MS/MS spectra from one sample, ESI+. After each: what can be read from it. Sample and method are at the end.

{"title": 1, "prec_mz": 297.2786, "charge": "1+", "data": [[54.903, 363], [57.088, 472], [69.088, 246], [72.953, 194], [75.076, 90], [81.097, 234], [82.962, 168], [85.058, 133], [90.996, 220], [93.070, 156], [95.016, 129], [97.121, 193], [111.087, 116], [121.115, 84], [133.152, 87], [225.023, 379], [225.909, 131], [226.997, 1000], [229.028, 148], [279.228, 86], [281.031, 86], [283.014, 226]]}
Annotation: Best ion formula, uncertain: C19H37O2+. Some main peaks are unassigned, so the spectrum may be mixed. RT 35.8 min.

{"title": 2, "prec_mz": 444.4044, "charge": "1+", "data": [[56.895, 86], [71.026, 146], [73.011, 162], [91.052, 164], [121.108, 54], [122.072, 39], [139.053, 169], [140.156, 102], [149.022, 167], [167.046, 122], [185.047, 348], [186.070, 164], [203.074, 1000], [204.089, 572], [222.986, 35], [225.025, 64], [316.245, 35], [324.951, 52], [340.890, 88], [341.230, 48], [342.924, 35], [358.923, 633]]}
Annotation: Composition C26H54NO4+; not identified further. A better scan would help confirm this. Some main peaks are unassigned, so the spectrum may be mixed. RT 35.8 min.

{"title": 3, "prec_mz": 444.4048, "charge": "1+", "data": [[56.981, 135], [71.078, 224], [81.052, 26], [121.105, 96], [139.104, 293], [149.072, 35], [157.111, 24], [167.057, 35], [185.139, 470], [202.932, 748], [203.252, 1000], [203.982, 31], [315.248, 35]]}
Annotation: Composition C26H54NO4+; not identified further. A better scan would help confirm this. Some main peaks are unassigned, so the spectrum may be mixed. RT 35.8 min.

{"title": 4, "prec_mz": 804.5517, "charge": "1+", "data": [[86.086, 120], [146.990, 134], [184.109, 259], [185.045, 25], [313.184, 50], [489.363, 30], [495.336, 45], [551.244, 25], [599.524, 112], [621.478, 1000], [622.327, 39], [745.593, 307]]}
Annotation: Ion C44H80NNaO8P+, likely [M+Na]+ of C44H80NO8P; structure open. Likely class: Glycerophospholipids. RT 35.8 min.

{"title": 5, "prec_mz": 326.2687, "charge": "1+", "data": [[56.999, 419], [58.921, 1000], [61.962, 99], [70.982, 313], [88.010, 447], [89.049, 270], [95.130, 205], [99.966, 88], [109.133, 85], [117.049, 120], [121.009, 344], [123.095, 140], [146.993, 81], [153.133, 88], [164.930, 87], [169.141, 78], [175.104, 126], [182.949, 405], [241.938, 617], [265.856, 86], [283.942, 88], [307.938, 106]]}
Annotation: Best ion formula, uncertain: C19H36NO3+. A better scan would help confirm this. Some main peaks are unassigned, so the spectrum may be mixed. RT 35.8 min.

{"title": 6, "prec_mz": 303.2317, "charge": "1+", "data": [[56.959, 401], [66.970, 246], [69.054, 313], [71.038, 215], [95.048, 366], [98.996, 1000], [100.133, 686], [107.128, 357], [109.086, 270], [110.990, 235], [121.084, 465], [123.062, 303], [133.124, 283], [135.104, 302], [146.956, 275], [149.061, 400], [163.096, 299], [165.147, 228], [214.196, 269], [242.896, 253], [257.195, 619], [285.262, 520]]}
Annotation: Best ion formula, uncertain: C20H31O2+. Some main peaks are unassigned, so the spectrum may be mixed. RT 35.8 min.

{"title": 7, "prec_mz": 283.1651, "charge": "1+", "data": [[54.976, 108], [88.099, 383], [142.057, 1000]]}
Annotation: Best ion formula, uncertain: C14H23N2O4+. A better scan would help confirm this. Some main peaks are unassigned, so the spectrum may be mixed. RT 35.8 min.

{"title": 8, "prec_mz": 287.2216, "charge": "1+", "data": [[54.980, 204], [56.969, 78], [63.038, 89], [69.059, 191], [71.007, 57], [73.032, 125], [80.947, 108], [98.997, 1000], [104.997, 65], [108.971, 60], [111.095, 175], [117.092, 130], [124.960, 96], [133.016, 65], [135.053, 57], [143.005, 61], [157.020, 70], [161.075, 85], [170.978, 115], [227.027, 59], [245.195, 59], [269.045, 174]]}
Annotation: Best ion formula, uncertain: C16H31O4+. Some main peaks are unassigned, so the spectrum may be mixed. RT 35.8 min.

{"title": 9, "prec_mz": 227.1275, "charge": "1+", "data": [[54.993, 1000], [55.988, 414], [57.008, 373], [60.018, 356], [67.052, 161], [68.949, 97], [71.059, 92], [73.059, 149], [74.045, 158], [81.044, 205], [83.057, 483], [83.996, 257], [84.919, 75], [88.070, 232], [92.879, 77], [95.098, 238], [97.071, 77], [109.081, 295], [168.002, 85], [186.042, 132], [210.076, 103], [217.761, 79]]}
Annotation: Composition C12H19O4+; not identified further. A better scan would help confirm this. Some main peaks are unassigned, so the spectrum may be mixed. RT 35.8 min.

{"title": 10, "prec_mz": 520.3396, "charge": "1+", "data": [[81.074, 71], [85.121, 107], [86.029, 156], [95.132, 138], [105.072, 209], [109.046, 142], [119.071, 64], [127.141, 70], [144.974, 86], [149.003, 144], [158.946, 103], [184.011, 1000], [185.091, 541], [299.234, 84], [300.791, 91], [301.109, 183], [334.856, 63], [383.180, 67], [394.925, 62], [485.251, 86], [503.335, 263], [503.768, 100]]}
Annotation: Best ion formula, uncertain: C26H51NO7P+. A better scan would help confirm this. Some main peaks are unassigned, so the spectrum may be mixed. RT 35.8 min.

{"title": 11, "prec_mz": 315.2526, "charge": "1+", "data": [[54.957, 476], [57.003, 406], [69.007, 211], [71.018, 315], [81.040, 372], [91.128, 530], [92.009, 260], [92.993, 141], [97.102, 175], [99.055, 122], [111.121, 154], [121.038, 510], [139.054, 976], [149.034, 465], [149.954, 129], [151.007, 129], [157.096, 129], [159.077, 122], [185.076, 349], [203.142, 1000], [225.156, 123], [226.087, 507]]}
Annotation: Composition C18H35O4+; not identified further. A better scan would help confirm this. Some main peaks are unassigned, so the spectrum may be mixed. RT 35.8 min.

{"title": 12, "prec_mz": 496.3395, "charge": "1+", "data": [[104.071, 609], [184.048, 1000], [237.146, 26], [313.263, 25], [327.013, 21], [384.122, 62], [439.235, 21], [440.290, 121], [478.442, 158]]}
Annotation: Best ion formula, uncertain: C24H51NO7P+. A better scan would help confirm this. RT 35.8 min.
Fragment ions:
104.071 = C4H10NO2+

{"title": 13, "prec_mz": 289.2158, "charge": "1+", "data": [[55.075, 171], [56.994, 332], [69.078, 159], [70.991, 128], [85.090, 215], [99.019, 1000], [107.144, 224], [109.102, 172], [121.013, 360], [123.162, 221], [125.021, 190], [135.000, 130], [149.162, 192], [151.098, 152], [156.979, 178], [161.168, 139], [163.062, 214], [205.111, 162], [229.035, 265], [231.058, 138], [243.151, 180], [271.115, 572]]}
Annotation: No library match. Formula: undetermined. RT 35.8 min.

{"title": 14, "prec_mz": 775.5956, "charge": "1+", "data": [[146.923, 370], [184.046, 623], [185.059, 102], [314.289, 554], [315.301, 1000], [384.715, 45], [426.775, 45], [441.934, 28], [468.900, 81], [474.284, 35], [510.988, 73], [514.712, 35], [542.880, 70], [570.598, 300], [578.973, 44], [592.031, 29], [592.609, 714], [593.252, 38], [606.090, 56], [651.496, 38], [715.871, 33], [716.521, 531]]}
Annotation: Best ion formula, uncertain: C42H84N2O8P+. RT 35.8 min.

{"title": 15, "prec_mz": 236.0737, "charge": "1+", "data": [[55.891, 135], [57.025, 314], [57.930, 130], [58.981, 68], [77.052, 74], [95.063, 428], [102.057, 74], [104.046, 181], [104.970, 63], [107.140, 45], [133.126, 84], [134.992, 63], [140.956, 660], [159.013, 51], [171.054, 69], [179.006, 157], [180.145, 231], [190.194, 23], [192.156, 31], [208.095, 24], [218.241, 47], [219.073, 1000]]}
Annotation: Best ion formula, uncertain: C12H14NO2S+. A better scan would help confirm this. Some main peaks are unassigned, so the spectrum may be mixed. RT 35.8 min.

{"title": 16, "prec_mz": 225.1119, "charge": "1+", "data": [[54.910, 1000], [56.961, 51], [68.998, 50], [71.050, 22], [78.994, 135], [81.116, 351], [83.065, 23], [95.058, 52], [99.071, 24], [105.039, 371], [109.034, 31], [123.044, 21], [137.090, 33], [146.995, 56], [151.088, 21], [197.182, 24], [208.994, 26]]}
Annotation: Composition C12H17O4+; not identified further. A better scan would help confirm this. Some main peaks are unassigned, so the spectrum may be mixed. RT 35.8 min.

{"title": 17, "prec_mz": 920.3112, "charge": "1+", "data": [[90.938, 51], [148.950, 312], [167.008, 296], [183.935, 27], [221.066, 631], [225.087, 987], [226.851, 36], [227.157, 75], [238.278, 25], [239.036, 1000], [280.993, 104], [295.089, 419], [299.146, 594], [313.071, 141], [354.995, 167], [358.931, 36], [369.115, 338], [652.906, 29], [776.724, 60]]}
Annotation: Reads as siloxane background ion. A better scan would help confirm this. RT 35.8 min.

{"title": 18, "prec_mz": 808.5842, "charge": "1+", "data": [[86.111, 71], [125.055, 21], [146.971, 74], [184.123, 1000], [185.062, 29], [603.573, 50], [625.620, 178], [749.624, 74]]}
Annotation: Best ion formula, uncertain: C46H83NO8P+. RT 35.8 min.

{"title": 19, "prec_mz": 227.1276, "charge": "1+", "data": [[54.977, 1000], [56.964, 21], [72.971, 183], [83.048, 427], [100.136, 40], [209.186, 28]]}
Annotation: Composition C12H19O4+; not identified further. A better scan would help confirm this. Some main peaks are unassigned, so the spectrum may be mixed. RT 35.8 min.

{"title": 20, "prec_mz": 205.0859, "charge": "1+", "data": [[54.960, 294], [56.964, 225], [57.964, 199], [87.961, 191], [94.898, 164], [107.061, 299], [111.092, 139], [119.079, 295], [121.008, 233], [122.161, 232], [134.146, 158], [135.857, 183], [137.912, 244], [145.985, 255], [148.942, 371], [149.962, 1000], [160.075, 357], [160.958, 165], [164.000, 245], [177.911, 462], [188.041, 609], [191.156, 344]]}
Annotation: Best ion formula, uncertain: C12H13O3+. Some main peaks are unassigned, so the spectrum may be mixed. RT 35.8 min.

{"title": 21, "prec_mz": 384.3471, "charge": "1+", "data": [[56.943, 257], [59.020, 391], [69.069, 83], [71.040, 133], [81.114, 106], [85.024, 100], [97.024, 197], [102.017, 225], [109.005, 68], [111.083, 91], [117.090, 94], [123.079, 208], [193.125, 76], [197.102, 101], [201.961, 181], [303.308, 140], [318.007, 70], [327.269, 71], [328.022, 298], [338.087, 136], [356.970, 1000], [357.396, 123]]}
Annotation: Best ion formula, uncertain: C23H46NO3+. Some main peaks are unassigned, so the spectrum may be mixed. RT 35.8 min.

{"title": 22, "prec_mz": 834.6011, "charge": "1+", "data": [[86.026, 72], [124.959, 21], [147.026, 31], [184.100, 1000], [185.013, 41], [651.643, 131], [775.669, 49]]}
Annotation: Best ion formula, uncertain: C48H85NO8P+. RT 35.8 min.
Fragment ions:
651.643 = C46H83O+

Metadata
Sample origin: Homo sapiens
Acquired on: Orbitrap Eclipse
Preparation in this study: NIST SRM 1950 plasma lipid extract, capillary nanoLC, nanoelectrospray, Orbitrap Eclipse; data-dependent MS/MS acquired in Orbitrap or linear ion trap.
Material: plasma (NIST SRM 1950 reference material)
Method: MS/MS in quadrupole linear ion trap
Dataset: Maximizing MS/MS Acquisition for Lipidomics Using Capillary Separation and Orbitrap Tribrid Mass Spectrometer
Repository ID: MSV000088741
